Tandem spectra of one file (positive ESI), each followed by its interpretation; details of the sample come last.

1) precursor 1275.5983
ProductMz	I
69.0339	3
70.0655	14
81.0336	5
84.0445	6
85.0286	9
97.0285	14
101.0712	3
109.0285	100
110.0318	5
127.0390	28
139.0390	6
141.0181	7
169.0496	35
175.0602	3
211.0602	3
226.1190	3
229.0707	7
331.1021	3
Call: By mass alone: 85.0286 C4H5O2+, 84.0445 C4H6NO+, 70.0655 C4H8N+. Eluted at 4.0 min.

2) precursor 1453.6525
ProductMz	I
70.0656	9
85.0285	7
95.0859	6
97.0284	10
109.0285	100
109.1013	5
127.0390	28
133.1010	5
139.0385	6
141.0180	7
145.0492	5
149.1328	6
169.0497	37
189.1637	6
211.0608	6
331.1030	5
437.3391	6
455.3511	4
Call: By mass alone: 149.1328 C11H17+, 133.1010 C10H13+, 109.1013 C8H13+, 95.0859 C7H11+, 85.0285 C4H5O2+, 70.0656 C4H8N+. Eluted at 3.7 min.

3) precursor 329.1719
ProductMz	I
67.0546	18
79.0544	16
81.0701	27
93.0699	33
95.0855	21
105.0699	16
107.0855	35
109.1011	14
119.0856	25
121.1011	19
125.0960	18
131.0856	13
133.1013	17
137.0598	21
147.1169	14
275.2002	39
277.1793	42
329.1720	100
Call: C18H26NaO4+; most likely C18H26O4 as [M+Na]+. No structure assigned. Estimated probability 0.71. Eluted at 4.4 min.
Peak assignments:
  67.0546: C5H7+
  79.0544: C6H7+
  81.0701: C6H9+
  93.0699: C7H9+
  95.0855: C7H11+
  105.0699: C8H9+
  107.0855: C8H11+
  109.1011: C8H13+
  119.0856: C9H11+
  121.1011: C9H13+
  125.0960: C8H13O+
  131.0856: C10H11+
  133.1013: C10H13+
  137.0598: C8H9O2+
  147.1169: C11H15+
  277.1793: C17H25O3+ loss of CHNaO
  329.1720: precursor

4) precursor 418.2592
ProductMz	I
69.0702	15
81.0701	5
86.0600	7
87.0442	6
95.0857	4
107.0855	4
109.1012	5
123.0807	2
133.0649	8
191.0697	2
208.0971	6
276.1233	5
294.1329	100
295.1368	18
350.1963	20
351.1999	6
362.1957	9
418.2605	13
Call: Candidate ion formulas, none certain: C24H36NO5+ (score 0.66, explains 88%). If C24H36NO5+: peaks explained: 362.1957 C20H28NO5+, 350.1963 C19H28NO5+, 294.1329 C15H20NO5+, 276.1233 C15H18NO4+, 208.0971 C11H14NO3+, 133.0649 C9H9O+, 109.1012 C8H13+, 87.0442 C4H7O2+, 81.0701 C6H9+, 69.0702 C5H9+. Precursor loses C5H8 to 350.1963. Eluted at 5.0 min.

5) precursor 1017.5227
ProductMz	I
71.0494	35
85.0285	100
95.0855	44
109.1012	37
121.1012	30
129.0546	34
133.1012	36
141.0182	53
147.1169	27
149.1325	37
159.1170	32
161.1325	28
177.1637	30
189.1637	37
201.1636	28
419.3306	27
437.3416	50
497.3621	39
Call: By mass alone: 161.1325 C12H17+, 159.1170 C12H15+, 149.1325 C11H17+, 147.1169 C11H15+, 133.1012 C10H13+, 121.1012 C9H13+, 109.1012 C8H13+, 95.0855 C7H11+, 85.0285 C4H5O2+, 71.0494 C4H7O+. Eluted at 3.7 min.

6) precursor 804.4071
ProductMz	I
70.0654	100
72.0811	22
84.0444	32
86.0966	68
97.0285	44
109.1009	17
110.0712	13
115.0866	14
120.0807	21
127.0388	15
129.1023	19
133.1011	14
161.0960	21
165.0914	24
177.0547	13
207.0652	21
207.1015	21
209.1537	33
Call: By mass alone: 133.1011 C10H13+, 120.0807 C8H10N+, 115.0866 C5H11N2O+, 109.1009 C8H13+, 86.0966 C5H12N+, 84.0444 C4H6NO+, 72.0811 C4H10N+, 70.0654 C4H8N+. Possible markers: 120.0807 (phenylalanine immonium), 86.0966 (leucine or isoleucine immonium), 84.0444 (glutamate or glutamine fragment). Eluted at 3.4 min.

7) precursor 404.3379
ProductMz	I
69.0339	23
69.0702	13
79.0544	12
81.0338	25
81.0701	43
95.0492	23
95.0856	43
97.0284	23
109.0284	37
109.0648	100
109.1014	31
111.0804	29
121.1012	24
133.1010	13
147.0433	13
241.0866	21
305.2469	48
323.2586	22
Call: Candidate ion formulas, none certain: C22H46NO5+ (score 0.56, explains 95%). The first would be C22H42O5 as [M+NH4]+. If C22H46NO5+: main product ions: 323.2586 C20H35O3+, 305.2469 C20H33O2+, 133.1010 C10H13+, 121.1012 C9H13+, 111.0804 C7H11O+, 109.1014 C8H13+, 109.0648 C7H9O+, 109.0284 C6H5O2+, 97.0284 C5H5O2+, 95.0856 C7H11+, 95.0492 C6H7O+, 81.0701 C6H9+, 81.0338 C5H5O+, 79.0544 C6H7+, 69.0702 C5H9+, 69.0339 C4H5O+. Eluted at 3.7 min.

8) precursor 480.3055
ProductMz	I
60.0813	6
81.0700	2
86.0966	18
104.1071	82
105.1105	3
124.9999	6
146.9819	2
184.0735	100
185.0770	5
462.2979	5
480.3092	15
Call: A weak lead: LPC 15:1, C23H46NO7P, [M+H]+. Estimated probability 0.57. Eluted at 4.9 min.
Peak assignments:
  60.0813: C3H10N+
  86.0966: C5H12N+
  104.1071: C5H14NO+
  124.9999: C2H6O4P+
  184.0735: C5H15NO4P+
  462.2979: C23H45NO6P+ loss of H2O
  480.3092: precursor

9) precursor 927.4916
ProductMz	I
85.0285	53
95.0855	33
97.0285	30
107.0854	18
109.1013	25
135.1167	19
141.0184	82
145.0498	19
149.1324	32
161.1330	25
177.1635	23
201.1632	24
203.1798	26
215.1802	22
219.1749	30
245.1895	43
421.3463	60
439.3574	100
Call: C47H75O18+; most likely C47H74O18 as [M+H]+. No structure assigned. Estimated probability 0.88. Eluted at 4.5 min.
Peak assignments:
  85.0285: C4H5O2+
  95.0855: C7H11+
  97.0285: C5H5O2+
  107.0854: C8H11+
  109.1013: C8H13+
  135.1167: C10H15+
  141.0184: C6H5O4+
  145.0498: C6H9O4+
  149.1324: C11H17+
  161.1330: C12H17+
  177.1635: C13H21+
  201.1632: C15H21+
  203.1798: C15H23+
  215.1802: C16H23+
  219.1749: C15H23O+
  245.1895: C17H25O+
  421.3463: C30H45O+
  439.3574: C30H47O2+

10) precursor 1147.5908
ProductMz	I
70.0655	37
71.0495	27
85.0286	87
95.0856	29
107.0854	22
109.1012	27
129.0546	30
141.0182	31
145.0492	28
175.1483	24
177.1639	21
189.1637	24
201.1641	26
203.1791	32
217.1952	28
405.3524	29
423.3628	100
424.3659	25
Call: By mass alone: 109.1012 C8H13+, 107.0854 C8H11+, 95.0856 C7H11+, 85.0286 C4H5O2+, 71.0495 C4H7O+, 70.0655 C4H8N+. Possible markers: 70.0655 (proline immonium). Eluted at 4.6 min.

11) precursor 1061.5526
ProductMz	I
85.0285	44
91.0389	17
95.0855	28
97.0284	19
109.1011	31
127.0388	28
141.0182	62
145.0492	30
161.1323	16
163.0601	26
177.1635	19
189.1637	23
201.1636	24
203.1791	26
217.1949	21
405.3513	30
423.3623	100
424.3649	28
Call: By mass alone: 161.1323 C12H17+, 109.1011 C8H13+, 95.0855 C7H11+, 91.0389 C3H7O3+, 85.0285 C4H5O2+. Eluted at 4.2 min.

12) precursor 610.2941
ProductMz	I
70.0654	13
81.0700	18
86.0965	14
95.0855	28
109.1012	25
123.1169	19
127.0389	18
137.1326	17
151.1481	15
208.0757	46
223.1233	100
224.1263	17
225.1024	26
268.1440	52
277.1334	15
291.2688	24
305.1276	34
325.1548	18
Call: By mass alone: 151.1481 C11H19+, 137.1326 C10H17+, 123.1169 C9H15+, 109.1012 C8H13+, 95.0855 C7H11+, 86.0965 C5H12N+, 81.0700 C6H9+, 70.0654 C4H8N+. Eluted at 3.6 min.

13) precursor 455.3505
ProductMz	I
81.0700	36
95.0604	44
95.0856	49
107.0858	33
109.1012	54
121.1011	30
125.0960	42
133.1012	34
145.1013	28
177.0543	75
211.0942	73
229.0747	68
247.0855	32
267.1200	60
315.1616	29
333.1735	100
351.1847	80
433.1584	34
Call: The ion is C30H47O3+. Estimated probability 0.97. Eluted at 3.9 min.
Peak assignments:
  81.0700: C6H9+
  95.0856: C7H11+
  107.0858: C8H11+
  109.1012: C8H13+
  121.1011: C9H13+
  125.0960: C8H13O+
  133.1012: C10H13+
  145.1013: C11H13+
  177.0543: C10H9O3+

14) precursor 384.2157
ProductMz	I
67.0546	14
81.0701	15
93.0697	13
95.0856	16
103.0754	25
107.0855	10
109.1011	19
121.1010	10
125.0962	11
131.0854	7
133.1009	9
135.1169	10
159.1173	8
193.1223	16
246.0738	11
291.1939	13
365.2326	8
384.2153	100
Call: Candidate ion formulas, none certain: C23H30NO4+ (score 0.56, explains 91%). The first would be C23H29NO4 as [M+H]+. If C23H30NO4+: fragment formulas: 291.1939 C18H27O3+, 193.1223 C12H17O2+, 159.1173 C12H15+, 135.1169 C10H15+, 133.1009 C10H13+, 131.0854 C10H11+, 125.0962 C8H13O+, 121.1010 C9H13+, 109.1011 C8H13+, 107.0855 C8H11+, 103.0754 C5H11O2+, 95.0856 C7H11+, 93.0697 C7H9+, 81.0701 C6H9+, 67.0546 C5H7+. Eluted at 5.0 min.

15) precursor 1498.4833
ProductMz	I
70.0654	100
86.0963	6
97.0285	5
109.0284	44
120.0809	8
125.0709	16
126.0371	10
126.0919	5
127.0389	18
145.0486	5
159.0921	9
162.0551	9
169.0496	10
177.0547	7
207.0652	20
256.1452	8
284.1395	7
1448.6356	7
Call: By mass alone: 120.0809 C8H10N+, 86.0963 C5H12N+, 70.0654 C4H8N+. Possible markers: 70.0654 (proline immonium). Eluted at 3.7 min.

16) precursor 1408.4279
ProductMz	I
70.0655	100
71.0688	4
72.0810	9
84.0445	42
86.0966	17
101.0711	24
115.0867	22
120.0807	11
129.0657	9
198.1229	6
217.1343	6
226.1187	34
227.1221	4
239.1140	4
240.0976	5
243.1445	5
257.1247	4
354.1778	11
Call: By mass alone: 129.0657 C5H9N2O2+, 120.0807 C8H10N+, 115.0867 C5H11N2O+, 101.0711 C4H9N2O+, 86.0966 C5H12N+, 84.0445 C4H6NO+, 72.0810 C4H10N+, 70.0655 C4H8N+. Possible markers: 86.0966 (leucine or isoleucine immonium), 84.0445 (glutamate or glutamine fragment), 70.0655 (proline immonium). Eluted at 4.7 min.

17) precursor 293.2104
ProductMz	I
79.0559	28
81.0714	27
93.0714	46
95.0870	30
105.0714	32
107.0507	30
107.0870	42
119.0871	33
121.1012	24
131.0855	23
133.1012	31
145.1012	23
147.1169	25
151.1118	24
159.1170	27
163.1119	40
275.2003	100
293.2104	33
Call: C18H29O3+; most likely C18H28O3 as [M+H]+. No structure assigned. Estimated probability 0.80. Eluted at 4.6 min.
Peak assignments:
  121.1012: C9H13+
  131.0855: C10H11+
  133.1012: C10H13+
  145.1012: C11H13+
  147.1169: C11H15+
  151.1118: C10H15O+
  159.1170: C12H15+
  163.1119: C11H15O+
  275.2003: C18H27O2+ loss of H2O
  293.2104: precursor

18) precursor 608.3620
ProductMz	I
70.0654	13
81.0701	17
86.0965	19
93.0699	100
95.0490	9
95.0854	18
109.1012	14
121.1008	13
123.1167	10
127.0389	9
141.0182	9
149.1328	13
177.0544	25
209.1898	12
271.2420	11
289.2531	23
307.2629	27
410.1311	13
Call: C29H54NO12+; most likely C29H50O12 as [M+NH4]+. No structure assigned. A better scan would help confirm this. Estimated probability 0.89. Eluted at 3.5 min.
Peak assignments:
  81.0701: C6H9+
  93.0699: C7H9+
  95.0490: C6H7O+
  95.0854: C7H11+
  109.1012: C8H13+
  121.1008: C9H13+
  123.1167: C9H15+
  127.0389: C6H7O3+
  141.0182: C6H5O4+
  149.1328: C11H17+
  177.0544: C10H9O3+
  209.1898: C14H25O+
  271.2420: C20H31+
  289.2531: C20H33O+
  307.2629: C20H35O2+
  410.1311: C15H24NO12+

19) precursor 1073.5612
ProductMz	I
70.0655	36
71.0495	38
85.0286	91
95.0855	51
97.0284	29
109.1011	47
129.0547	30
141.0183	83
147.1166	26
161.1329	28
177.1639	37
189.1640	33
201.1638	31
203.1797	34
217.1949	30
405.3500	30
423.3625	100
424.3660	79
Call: By mass alone: 161.1329 C12H17+, 147.1166 C11H15+, 109.1011 C8H13+, 95.0855 C7H11+, 85.0286 C4H5O2+, 71.0495 C4H7O+, 70.0655 C4H8N+. Possible markers: 70.0655 (proline immonium). Eluted at 4.2 min.

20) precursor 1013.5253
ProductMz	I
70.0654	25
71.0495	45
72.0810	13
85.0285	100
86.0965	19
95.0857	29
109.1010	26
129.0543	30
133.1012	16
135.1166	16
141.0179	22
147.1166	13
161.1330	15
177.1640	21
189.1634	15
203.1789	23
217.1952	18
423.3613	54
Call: By mass alone: 161.1330 C12H17+, 147.1166 C11H15+, 135.1166 C10H15+, 133.1012 C10H13+, 109.1010 C8H13+, 95.0857 C7H11+, 86.0965 C5H12N+, 85.0285 C4H5O2+, 72.0810 C4H10N+, 71.0495 C4H7O+, 70.0654 C4H8N+. Possible markers: 86.0965 (leucine or isoleucine immonium), 70.0654 (proline immonium). Eluted at 4.3 min.

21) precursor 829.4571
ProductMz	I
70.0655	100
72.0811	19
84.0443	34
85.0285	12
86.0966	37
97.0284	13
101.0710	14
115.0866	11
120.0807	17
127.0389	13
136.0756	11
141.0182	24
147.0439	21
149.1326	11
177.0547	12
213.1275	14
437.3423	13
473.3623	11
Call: By mass alone: 149.1326 C11H17+, 120.0807 C8H10N+, 115.0866 C5H11N2O+, 101.0710 C4H9N2O+, 86.0966 C5H12N+, 85.0285 C4H5O2+, 84.0443 C4H6NO+, 72.0811 C4H10N+, 70.0655 C4H8N+. Possible markers: 120.0807 (phenylalanine immonium), 86.0966 (leucine or isoleucine immonium), 84.0443 (glutamate or glutamine fragment). Eluted at 3.4 min.

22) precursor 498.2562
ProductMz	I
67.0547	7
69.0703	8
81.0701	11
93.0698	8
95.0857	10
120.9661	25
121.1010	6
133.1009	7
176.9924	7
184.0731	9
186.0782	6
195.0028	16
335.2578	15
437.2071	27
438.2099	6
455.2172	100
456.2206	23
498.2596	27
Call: A weak lead: LPE 18:3, C23H42NO7P, [M+Na]+. Estimated probability 0.60. Eluted at 4.9 min.
Peak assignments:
  67.0547: C5H7+
  69.0703: C5H9+
  81.0701: C6H9+
  93.0698: C7H9+
  95.0857: C7H11+
  121.1010: C9H13+
  133.1009: C10H13+
  176.9924: C3H7NaO5P+
  195.0028: C3H9NaO6P+
  335.2578: C21H35O3+
  437.2071: C21H35NaO6P+ loss of C2H7NO
  455.2172: C21H37NaO7P+ loss of C2H5N
  498.2596: precursor

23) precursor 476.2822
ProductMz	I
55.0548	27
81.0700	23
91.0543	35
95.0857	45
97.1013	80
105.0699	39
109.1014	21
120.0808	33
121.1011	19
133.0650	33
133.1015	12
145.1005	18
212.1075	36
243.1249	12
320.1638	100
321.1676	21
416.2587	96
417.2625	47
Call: By mass alone: 145.1005 C11H13+, 133.1015 C10H13+, 121.1011 C9H13+, 120.0808 C8H10N+, 109.1014 C8H13+, 105.0699 C8H9+, 97.1013 C7H13+, 95.0857 C7H11+, 91.0543 C7H7+, 81.0700 C6H9+, 55.0548 C4H7+. Possible markers: 120.0808 (phenylalanine immonium), 91.0543 (benzyl or tropylium). Eluted at 4.7 min.

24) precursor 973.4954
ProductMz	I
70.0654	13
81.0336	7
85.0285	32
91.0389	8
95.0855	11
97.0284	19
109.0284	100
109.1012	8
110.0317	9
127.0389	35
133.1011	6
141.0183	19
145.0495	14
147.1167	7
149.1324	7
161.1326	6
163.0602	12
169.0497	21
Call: By mass alone: 161.1326 C12H17+, 149.1324 C11H17+, 147.1167 C11H15+, 133.1011 C10H13+, 109.1012 C8H13+, 95.0855 C7H11+, 91.0389 C3H7O3+, 85.0285 C4H5O2+, 70.0654 C4H8N+. Eluted at 3.9 min.

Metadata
Organism: Mus musculus
Acquired on: Q Exactive
Preparation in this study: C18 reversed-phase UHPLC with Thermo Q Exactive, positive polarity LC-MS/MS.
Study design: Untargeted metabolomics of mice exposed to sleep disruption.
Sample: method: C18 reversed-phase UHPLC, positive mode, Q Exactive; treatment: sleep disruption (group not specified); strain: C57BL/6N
Data set: ONR MouseStudy
